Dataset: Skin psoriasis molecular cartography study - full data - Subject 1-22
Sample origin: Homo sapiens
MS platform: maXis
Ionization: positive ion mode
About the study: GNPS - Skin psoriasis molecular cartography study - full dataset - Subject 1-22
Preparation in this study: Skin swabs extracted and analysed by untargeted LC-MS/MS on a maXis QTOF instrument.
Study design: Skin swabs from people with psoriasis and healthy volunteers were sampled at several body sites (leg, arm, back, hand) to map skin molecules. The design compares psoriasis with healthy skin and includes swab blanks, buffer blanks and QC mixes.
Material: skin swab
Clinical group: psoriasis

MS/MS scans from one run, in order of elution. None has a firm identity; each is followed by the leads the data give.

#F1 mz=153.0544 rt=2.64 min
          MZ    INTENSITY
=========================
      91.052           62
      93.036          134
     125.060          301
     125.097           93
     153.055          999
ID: C8H9O3+; most likely C8H8O3 as [M+H]+. No structure assigned. (p = 0.89).
Peaks: 125.060 C7H9O2+ (CO lost); 153.055 C8H9O3+ (precursor)
Structure candidates for C8H8O3 [M+H]+, most likely first: 19% 5-methoxy-4-oxocyclohexa-1,5-diene-1-carbaldehyde, COC1=CC(C=O)=CCC1=O; 8% 3-Hydroxyphenylacetic acid, O=C(O)Cc1cccc(O)c1; 7% 5-methoxy-3-methylcyclohexa-3,5-diene-1,2-dione, COC1=CC(=O)C(=O)C(C)=C1; 66% other

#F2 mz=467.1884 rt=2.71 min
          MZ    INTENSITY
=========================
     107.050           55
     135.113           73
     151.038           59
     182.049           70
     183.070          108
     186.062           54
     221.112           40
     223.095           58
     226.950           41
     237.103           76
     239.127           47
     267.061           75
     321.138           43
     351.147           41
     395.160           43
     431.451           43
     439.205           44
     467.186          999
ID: The ion is C21H32NaO10+. This ion alone may not settle the call.

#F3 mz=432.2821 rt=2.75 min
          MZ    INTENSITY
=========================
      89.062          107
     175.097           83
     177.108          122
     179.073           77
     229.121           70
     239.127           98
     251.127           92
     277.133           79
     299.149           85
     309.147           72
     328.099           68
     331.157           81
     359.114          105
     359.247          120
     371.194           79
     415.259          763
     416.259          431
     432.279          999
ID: Tentative composition C18H42NO10+. This scan alone may not settle the call.

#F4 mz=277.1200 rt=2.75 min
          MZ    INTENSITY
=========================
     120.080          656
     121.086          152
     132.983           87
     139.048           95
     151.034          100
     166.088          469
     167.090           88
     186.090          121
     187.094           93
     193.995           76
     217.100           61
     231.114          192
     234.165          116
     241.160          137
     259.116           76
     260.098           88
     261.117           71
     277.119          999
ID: The ion is C14H17N2O4+. This scan alone may not settle the call.

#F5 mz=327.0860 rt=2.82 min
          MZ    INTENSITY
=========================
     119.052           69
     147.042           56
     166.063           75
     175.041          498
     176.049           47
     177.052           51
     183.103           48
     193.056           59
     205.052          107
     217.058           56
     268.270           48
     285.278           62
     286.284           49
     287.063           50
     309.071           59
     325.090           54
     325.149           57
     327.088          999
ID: Tentative composition C18H15O6+. This scan alone may not settle the call.

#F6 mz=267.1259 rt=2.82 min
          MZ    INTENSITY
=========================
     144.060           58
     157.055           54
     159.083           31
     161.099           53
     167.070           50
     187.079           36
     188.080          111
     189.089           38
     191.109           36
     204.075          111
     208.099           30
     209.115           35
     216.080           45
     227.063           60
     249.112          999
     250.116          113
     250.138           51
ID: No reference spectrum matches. Tentative formulas, best first: C15H15N4O+ (score 0.10, explains 37%).

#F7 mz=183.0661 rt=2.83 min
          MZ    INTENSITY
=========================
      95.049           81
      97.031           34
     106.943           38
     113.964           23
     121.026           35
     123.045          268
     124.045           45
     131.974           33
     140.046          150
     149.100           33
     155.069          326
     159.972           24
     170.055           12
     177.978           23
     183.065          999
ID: The ion is C9H11O4+.

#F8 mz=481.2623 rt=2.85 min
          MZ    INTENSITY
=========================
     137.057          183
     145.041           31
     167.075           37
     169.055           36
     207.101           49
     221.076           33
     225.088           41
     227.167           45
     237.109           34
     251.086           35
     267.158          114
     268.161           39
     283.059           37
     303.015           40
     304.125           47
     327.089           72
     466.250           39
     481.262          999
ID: The ion is C20H42NaO11+. This ion alone may not settle the call.
